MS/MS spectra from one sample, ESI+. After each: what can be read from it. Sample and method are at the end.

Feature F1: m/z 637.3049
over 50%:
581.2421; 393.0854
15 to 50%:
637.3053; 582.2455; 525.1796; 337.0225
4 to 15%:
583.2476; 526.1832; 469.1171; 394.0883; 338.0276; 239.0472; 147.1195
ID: Ion formula probably C33H51O8P2+. Observed at 7.5 min.

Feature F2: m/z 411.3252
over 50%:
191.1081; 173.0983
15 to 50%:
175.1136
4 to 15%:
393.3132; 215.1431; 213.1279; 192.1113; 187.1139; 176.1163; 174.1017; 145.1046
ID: Composition C28H43O2+; not identified further. A better scan would help confirm this. Much of the strong signal is not assigned to this ion. Observed at 7.7 min.

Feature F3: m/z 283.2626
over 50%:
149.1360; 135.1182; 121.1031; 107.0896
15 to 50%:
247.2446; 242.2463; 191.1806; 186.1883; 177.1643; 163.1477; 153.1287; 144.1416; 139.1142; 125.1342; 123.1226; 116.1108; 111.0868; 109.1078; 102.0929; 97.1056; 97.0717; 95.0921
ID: Composition C18H35O2+; not identified further. Much of the strong signal is not assigned to this ion. Observed at 7.8 min.

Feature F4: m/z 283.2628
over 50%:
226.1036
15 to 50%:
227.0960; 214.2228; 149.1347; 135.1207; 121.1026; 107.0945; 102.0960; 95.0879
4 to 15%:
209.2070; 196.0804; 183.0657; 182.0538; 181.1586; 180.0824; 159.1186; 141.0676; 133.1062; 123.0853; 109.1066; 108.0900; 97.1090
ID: Ion formula probably C18H35O2+. Much of the strong signal is not assigned to this ion. Observed at 7.8 min.

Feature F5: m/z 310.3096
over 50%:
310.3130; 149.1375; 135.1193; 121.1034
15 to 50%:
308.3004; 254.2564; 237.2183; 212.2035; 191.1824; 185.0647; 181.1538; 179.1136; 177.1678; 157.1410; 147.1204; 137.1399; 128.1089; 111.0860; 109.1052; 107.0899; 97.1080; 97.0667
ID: Composition C20H40NO+; not identified further. A better scan would help confirm this. Much of the strong signal is not assigned to this ion. Observed at 7.9 min.

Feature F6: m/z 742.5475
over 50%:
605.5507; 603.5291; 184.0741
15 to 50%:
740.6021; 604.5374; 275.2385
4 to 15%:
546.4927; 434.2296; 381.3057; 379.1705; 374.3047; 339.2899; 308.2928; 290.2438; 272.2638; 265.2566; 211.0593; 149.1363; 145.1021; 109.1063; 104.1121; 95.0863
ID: Fragments with one fitting formula: 145.1021 C11H13+, 95.0863 C7H11+. No confident formula. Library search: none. Observed at 7.9 min.

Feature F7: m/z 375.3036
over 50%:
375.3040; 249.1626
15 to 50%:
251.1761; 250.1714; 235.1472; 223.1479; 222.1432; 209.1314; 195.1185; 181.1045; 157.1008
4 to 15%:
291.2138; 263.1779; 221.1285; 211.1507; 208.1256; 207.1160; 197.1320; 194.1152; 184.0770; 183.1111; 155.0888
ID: Ion formula probably C28H39+. Another ion of the same compound would help confirm this. Observed at 8.0 min.

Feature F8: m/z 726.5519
over 50%:
589.5549 [C39H73O3+]; 275.2376 [C19H31O+]; 274.2528 [C19H32N+]; 257.2266 [C19H29+]
15 to 50%:
546.4818 [C39H62O+•]; 528.4743; 292.2619; 272.2567; 258.2307; 245.2260 [C18H29+]; 193.1957 [C14H25+]; 191.1795 [C14H23+]; 184.0744 [C9H12O4+•]; 159.1177 [C12H15+]; 145.1041
4 to 15%:
306.2791 [C20H36NO+]; 276.2406; 246.2294; 231.2099; 147.1197; 131.0879; 119.0882
ID: Likely the lipid HexCer 35:3;O3 (C41H75NO9, [M+H]+). (p = 0.79). Observed at 8.0 min.

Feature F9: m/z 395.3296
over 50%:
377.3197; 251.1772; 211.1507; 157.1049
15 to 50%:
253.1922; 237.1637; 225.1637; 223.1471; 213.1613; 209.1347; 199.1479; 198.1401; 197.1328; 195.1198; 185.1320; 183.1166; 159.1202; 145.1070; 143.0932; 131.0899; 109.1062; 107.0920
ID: Ion formula probably C28H43O+. Another ion of the same compound would help confirm this. Observed at 8.1 min.

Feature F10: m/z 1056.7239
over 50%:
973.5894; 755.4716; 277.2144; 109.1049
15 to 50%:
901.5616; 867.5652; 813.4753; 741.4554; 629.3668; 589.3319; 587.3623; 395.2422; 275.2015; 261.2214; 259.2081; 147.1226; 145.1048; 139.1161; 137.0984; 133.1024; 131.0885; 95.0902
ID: Fragments with one fitting formula: 133.1024 C10H13+. No confident formula. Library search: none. Observed at 8.2 min.

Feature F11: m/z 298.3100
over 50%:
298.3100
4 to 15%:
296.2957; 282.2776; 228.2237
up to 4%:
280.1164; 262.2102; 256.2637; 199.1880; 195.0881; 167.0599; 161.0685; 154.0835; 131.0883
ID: Composition C19H40NO+; not identified further. Observed at 8.3 min.

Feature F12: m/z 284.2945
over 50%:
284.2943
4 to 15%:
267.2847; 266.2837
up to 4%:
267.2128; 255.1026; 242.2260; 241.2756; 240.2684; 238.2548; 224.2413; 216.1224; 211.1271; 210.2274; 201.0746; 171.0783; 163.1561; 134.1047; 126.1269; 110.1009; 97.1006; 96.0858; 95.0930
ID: Ion C18H38NO+, likely [M+H]+ of C18H37NO; structure open. Observed at 8.4 min.

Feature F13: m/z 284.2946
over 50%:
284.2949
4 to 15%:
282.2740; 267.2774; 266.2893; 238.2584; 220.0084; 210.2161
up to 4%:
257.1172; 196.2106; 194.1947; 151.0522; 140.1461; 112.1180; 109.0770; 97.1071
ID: Composition C18H38NO+; not identified further. Observed at 8.4 min.

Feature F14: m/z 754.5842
over 50%:
275.2367 [C19H31O+]; 274.2526 [C19H32N+]
15 to 50%:
574.5189; 556.5125 [C37H66NO2+]; 292.2620; 257.2251; 245.2258; 184.0727; 159.1189; 145.1026 [C11H13+]
4 to 15%:
709.5011; 575.5261 [C34H71O6+]; 557.5045; 300.2904 [C18H38NO2+]; 276.2415; 262.2480; 258.2311; 247.2416; 246.2279; 193.2010; 164.0099; 131.0880
ID: Likely the lipid HexCer 37:3;O3 (C43H79NO9, [M+H]+). A better scan would help confirm this. (p = 0.76). Observed at 8.5 min.

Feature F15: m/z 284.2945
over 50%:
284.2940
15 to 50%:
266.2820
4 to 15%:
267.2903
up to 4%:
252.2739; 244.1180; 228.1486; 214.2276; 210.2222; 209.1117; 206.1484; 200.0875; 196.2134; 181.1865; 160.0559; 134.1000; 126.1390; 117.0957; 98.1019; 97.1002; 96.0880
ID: Ion C18H38NO+, likely [M+H]+ of C18H37NO; structure open. Observed at 8.5 min.

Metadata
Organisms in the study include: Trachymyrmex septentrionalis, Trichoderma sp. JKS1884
Mass spectrometer: maXis
Time: day 2
Extract: dichloromethane:methanol 2:1
Treatment: untreated (dry)
Material: fungus garden
Project: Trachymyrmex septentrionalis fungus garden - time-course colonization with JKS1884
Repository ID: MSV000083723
